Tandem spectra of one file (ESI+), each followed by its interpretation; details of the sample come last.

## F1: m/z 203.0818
203.082 32 [C11H11N2O2+ (precursor)]
186.079 13 [C11H10N2O+•]
185.070 100 [C11H9N2O+]
130.066 14 [C9H8N+]
116.051 10 [C8H6N+]
103.055 16 [C8H7+]
89.039 10 [C7H5+]
77.037 12
65.038 14 [C5H5+]
57.068 10
-> [M+H]+ of C11H10N2O2; best candidate, uncertain: Vasicinone, O=c1c2ccccc2nc2n1CCC2O. Class: Diazanaphthalenes. Estimated probability 0.58. It comes off at 0.3 min.
Chance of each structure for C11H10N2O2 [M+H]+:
Vasicinone, O=c1c2ccccc2nc2n1CCC2O, p=58%
not listed, p=42%

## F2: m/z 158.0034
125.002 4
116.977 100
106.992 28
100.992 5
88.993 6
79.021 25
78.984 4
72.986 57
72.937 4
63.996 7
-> Reads as inorganic or metal-containing ion. Estimated probability 0.80. It comes off at 0.3 min.

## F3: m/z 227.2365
155.062 8
146.936 9
145.930 30
120.954 11
97.101 23 [C7H13+]
95.085 10 [C7H11+]
70.072 15
69.070 100 [C5H9+]
56.051 11
55.054 43 [C4H7+]
-> C15H31O+; most likely C15H30O as [M+H]+. No structure assigned. Estimated probability 0.75. It comes off at 0.4 min.
Chance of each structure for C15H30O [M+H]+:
Cyclopentadecanol, OC1CCCCCCCCCCCCCC1, p=4%
2-ethyl-8-hexyloxocane, CCCCCCC1CCCCCC(CC)O1, p=3%
not listed, p=93%

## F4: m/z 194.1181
194.117 34 [C11H16NO2+ (precursor)]
179.094 54 [C10H13NO2+•]
166.086 100 [C9H12NO2+]
151.063 44 [C8H9NO2+•]
150.055 42 [C8H8NO2+]
149.063 21
134.061 45 [C8H8NO+]
95.050 55 [C6H7O+]
79.055 27 [C6H7+]
77.038 23
-> [M+H]+ of C11H15NO2; a weak lead is Ethyl 4-(dimethylamino)benzoate, CCOC(=O)c1ccc(N(C)C)cc1 or something close to it. Estimated probability 0.58. It comes off at 0.4 min.
Chance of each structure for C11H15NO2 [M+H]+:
Ethyl 4-(dimethylamino)benzoate, CCOC(=O)c1ccc(N(C)C)cc1, p=43%
not listed, p=57%

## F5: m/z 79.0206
79.021 60 [C2H7OS+ (precursor)]
63.997 100
62.989 6 [CH3OS+]
62.018 6
61.010 11 [C2H5S+]
46.994 6
-> [M+H]+ of C2H6OS, probably Dimethyl sulfoxide, C[S+](C)[O-]. Estimated probability 0.78. It comes off at 0.5 min.
Chance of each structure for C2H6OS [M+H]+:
Dimethyl sulfoxide, C[S+](C)[O-], p=78%
not listed, p=22%

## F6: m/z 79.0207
79.021 48 [C2H7OS+ (precursor)]
63.997 100
62.018 8
61.010 15 [C2H5S+]
46.994 4
-> [M+H]+ of C2H6OS, probably Dimethyl sulfoxide, C[S+](C)[O-]. Estimated probability 0.78. It comes off at 0.5 min.
Chance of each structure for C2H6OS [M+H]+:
Dimethyl sulfoxide, C[S+](C)[O-], p=78%
not listed, p=22%

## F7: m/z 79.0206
79.021 48 [C2H7OS+ (precursor)]
63.997 100
62.989 5
62.018 6
61.010 11 [C2H5S+]
46.994 4
-> [M+H]+ of C2H6OS, probably Dimethyl sulfoxide, C[S+](C)[O-]. Estimated probability 0.78. It comes off at 0.5 min.
Chance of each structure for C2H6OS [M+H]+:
Dimethyl sulfoxide, C[S+](C)[O-], p=78%
not listed, p=22%

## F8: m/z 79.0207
79.021 61 [C2H7OS+ (precursor)]
63.997 100
62.990 4
62.018 7
61.010 10 [C2H5S+]
46.994 5
-> [M+H]+ of C2H6OS, probably Dimethyl sulfoxide, C[S+](C)[O-]. Estimated probability 0.78. It comes off at 0.7 min.
Chance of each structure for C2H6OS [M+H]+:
Dimethyl sulfoxide, C[S+](C)[O-], p=78%
not listed, p=22%

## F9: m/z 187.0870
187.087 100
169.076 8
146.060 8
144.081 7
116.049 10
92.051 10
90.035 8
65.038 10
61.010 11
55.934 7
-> The ion is C11H11N2O+. This scan alone may not settle the call. It comes off at 0.8 min.

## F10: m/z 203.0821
203.083 33 [C11H11N2O2+ (precursor)]
185.071 100 [C11H9N2O+]
155.063 8
130.066 22 [C9H8N+]
130.041 7
129.044 8
102.037 7
82.028 8 [C4H4NO+]
77.039 10 [C6H5+]
65.038 8
-> [M+H]+ of C11H10N2O2; best candidate, uncertain: Vasicinone, O=c1c2ccccc2nc2n1CCC2O. Estimated probability 0.58. It comes off at 0.8 min.
Chance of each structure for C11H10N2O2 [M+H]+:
Vasicinone, O=c1c2ccccc2nc2n1CCC2O, p=58%
not listed, p=42%

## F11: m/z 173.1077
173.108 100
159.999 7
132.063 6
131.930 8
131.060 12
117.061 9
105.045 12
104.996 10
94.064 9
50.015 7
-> Ion formula probably C11H13N2+. This scan alone may not settle the call. It comes off at 0.8 min.

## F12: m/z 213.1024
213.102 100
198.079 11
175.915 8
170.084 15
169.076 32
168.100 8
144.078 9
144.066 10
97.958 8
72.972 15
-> C13H13N2O+; most likely C13H12N2O as [M+H]+. No structure assigned. It comes off at 0.8 min.

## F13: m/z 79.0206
79.021 62 [C2H7OS+ (precursor)]
63.997 100
62.990 3
62.018 5
61.010 15 [C2H5S+]
46.994 3
-> [M+H]+ of C2H6OS, probably Dimethyl sulfoxide, C[S+](C)[O-]. Estimated probability 0.78. It comes off at 1.0 min.
Chance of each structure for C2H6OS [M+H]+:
Dimethyl sulfoxide, C[S+](C)[O-], p=78%
not listed, p=22%

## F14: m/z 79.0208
79.021 56 [C2H7OS+ (precursor)]
63.997 100
62.990 4
62.018 8
61.010 13 [C2H5S+]
46.994 4 [CH3S+]
-> [M+H]+ of C2H6OS, probably Dimethyl sulfoxide, C[S+](C)[O-]. Estimated probability 0.78. It comes off at 1.0 min.
Chance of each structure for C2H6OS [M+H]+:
Dimethyl sulfoxide, C[S+](C)[O-], p=78%
not listed, p=22%

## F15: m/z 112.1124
112.113 100 [C7H14N+ (precursor)]
98.987 14
92.006 5
88.992 7
84.081 87 [C5H10N+]
76.970 3
70.979 9
70.064 4
56.048 7
55.053 14 [C4H7+]
-> The ion is C7H14N+. This scan alone may not settle the call. Estimated probability 0.98. It comes off at 1.0 min.

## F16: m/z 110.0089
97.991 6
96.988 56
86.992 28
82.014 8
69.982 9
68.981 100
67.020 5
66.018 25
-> Likely magnesium adduct ion: MgC3H4NO2+. Estimated probability 0.73. It comes off at 1.0 min.

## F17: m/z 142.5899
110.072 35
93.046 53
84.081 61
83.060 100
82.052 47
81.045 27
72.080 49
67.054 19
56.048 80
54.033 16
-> Unknown. It comes off at 1.0 min.

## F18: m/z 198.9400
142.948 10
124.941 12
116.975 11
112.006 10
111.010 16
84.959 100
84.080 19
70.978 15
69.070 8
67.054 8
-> No confident match or formula. It comes off at 1.1 min.

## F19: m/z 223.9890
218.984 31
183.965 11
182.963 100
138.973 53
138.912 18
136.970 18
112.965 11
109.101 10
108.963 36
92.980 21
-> Reads as inorganic or metal-containing ion. Estimated probability 0.65. It comes off at 1.1 min.

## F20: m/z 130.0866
130.087 14 [C6H12NO2+ (precursor)]
112.113 17
84.080 100 [C5H10N+]
72.080 4 [C4H10N+]
70.979 5
69.984 3
68.016 5
56.049 3
-> C6H12NO2+; most likely C6H11NO2 as [M+H]+. No structure assigned. Class: Carboxylic acids and derivatives. This scan alone may not settle the call. Estimated probability 0.92. It comes off at 1.1 min.
Chance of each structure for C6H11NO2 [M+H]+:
Pipecolic acid, O=C(O)C1CCCCN1, p=25%
not listed, p=75%

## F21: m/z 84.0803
84.080 100 [C5H10N+ (precursor)]
71.951 3
69.057 13
68.049 4 [C4H6N+]
67.054 13 [C5H7+]
65.038 5
56.964 4
56.049 13 [C3H6N+]
55.054 8 [C4H7+]
54.034 2 [C3H4N+]
-> C5H10N+; most likely C5H9N as [M+H]+. No structure assigned. This scan alone may not settle the call. Estimated probability 0.75. It comes off at 1.1 min.
Chance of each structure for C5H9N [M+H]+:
Pentanenitrile, CCCCC#N, p=19%
1-Piperideine, C1=NCCCC1, p=9%
2,3-dimethylcycloprop-2-en-1-amine, CC1=C(C)C1N, p=3%
not listed, p=69%

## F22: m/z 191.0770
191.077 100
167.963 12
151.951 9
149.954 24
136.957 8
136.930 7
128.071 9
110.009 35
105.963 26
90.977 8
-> Not annotated. It comes off at 1.1 min.

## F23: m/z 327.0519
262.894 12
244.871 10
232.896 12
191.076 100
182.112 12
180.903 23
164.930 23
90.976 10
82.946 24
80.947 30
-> Reads as inorganic or metal-containing ion. This scan alone may not settle the call. Estimated probability 0.60. It comes off at 1.1 min.

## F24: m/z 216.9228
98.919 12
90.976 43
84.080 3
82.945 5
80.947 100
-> Likely salt cluster ion: C2O2ClF3Na3+. Estimated probability 0.97. It comes off at 1.1 min.

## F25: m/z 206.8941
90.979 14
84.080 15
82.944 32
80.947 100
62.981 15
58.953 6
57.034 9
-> Reads as inorganic or metal-containing ion. Estimated probability 0.80. It comes off at 1.1 min.

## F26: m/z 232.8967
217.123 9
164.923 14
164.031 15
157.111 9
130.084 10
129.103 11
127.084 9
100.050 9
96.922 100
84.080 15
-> Reads as inorganic or metal-containing ion. This scan alone may not settle the call. Estimated probability 0.78. It comes off at 1.2 min.

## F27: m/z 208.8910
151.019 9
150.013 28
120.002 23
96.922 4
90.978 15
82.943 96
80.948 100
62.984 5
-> Reads as inorganic or metal-containing ion. Estimated probability 0.80. It comes off at 1.2 min.

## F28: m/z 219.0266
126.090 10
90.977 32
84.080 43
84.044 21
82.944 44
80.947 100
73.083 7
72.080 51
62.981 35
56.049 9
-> Low-mass fragments fit 84.044 C4H6NO+. It comes off at 1.2 min.

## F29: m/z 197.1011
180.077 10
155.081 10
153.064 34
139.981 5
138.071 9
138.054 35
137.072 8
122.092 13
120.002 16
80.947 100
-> C6H14N4NaO2+; most likely C6H14N4O2 as [M+Na]+. No structure assigned. Much of the strong signal is not assigned to this ion. It comes off at 1.2 min.

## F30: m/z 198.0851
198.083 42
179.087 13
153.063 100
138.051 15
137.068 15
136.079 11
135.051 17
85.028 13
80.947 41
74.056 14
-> The ion is C6H13N3NaO3+. This scan alone may not settle the call. It comes off at 1.2 min.

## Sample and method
Species: Pseudomonas aeruginosa
Acquired on: timsTOF Pro
Time: grown to OD600 about 2
Extract: methanol
Medium: LB medium
Material: bacterial cell pellet
Strain: isolate CH2860
Method: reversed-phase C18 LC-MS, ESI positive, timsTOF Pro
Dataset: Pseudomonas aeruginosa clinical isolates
Keywords: Pseudomonas aeruginosa
Repository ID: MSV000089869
